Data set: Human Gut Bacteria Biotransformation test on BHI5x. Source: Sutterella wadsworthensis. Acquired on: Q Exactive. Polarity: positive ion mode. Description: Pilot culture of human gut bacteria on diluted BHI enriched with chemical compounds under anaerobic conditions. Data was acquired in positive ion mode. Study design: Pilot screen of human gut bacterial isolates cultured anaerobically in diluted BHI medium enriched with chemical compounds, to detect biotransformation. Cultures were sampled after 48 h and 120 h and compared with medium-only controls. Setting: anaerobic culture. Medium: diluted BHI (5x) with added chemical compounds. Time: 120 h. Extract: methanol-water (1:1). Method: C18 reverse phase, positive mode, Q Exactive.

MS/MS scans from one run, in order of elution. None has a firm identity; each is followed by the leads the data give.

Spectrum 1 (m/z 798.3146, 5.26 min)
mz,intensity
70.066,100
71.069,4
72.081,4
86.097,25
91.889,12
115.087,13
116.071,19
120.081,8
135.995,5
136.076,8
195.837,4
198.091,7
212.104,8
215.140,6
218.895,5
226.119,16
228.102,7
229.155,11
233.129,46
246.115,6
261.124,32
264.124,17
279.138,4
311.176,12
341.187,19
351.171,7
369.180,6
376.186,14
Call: Low-mass fragments fit 136.076 C8H10NO+, 120.081 C8H10N+, 116.071 C5H10NO2+, 115.087 C5H11N2O+, 86.097 C5H12N+, 70.066 C4H8N+. Often a marker: 86.097 (leucine or isoleucine immonium), 70.066 (proline immonium); isomers are possible.

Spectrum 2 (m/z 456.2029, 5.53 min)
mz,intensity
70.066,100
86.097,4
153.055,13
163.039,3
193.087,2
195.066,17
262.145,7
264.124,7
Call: Candidate ion formulas, none certain: C25H30NO7+ (96% of fragment height). If right, neutral C25H29NO7, [M+H]+. If C25H30NO7+: peaks explained: 264.124 C14H18NO4+, 262.145 C15H20NO3+, 195.066 C10H11O4+, 153.055 C8H9O3+, 70.066 C4H8N+.

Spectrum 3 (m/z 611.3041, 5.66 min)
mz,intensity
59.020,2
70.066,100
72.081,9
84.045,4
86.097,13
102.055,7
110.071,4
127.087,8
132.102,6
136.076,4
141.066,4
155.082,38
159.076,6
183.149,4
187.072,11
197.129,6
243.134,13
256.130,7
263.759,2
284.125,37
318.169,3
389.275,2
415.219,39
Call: Low-mass fragments fit 159.076 C6H11N2O3+, 155.082 C7H11N2O2+, 132.102 C6H14NO2+, 127.087 C6H11N2O+, 102.055 C4H8NO2+, 86.097 C5H12N+, 72.081 C4H10N+, 70.066 C4H8N+. Often a marker: 70.066 (proline immonium); isomers are possible.

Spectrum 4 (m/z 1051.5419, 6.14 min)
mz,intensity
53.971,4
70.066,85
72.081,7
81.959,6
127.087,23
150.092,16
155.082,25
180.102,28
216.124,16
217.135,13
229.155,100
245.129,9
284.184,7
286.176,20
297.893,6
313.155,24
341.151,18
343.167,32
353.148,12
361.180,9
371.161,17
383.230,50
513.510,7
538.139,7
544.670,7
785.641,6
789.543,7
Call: Low-mass fragments fit 155.082 C7H11N2O2+, 150.092 C9H12NO+, 127.087 C6H11N2O+, 72.081 C4H10N+, 70.066 C4H8N+. Often a marker: 70.066 (proline immonium); isomers are possible.

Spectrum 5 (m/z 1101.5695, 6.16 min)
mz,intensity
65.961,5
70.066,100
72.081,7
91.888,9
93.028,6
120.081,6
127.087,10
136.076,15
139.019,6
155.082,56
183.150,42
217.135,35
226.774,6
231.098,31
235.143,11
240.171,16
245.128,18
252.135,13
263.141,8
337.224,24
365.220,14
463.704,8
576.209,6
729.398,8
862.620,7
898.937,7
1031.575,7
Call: Low-mass fragments fit 155.082 C7H11N2O2+, 136.076 C8H10NO+, 127.087 C6H11N2O+, 120.081 C8H10N+, 72.081 C4H10N+, 70.066 C4H8N+. Often a marker: 70.066 (proline immonium); isomers are possible.

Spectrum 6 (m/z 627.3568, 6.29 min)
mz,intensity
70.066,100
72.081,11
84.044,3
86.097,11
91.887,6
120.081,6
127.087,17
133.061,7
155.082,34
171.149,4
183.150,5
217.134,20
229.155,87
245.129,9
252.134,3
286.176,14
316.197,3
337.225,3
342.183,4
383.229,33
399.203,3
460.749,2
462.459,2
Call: Low-mass fragments fit 155.082 C7H11N2O2+, 127.087 C6H11N2O+, 120.081 C8H10N+, 86.097 C5H12N+, 72.081 C4H10N+, 70.066 C4H8N+. Often a marker: 70.066 (proline immonium); isomers are possible.

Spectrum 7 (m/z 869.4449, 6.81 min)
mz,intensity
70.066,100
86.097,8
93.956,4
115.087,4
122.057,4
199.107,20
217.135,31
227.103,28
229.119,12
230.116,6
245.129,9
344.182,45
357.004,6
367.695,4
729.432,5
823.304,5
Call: C42H61N8O12+; most likely C42H60N8O12 as [M+H]+. No structure assigned. Confidence 0.74.
Peak assignments: 70.066 = C4H8N+; 86.097 = C5H12N+; 199.107 = C9H15N2O3+; 217.135 = C13H17N2O+; 230.116 = C10H12N7+; 245.129 = C14H17N2O2+; 344.182 = C15H26N3O6+

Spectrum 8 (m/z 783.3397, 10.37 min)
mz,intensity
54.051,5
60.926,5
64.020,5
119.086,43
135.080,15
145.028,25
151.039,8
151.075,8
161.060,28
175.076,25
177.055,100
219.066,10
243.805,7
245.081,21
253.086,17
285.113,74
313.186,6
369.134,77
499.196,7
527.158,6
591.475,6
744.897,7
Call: Low-mass fragments fit 135.080 C9H11O+, 119.086 C9H11+.
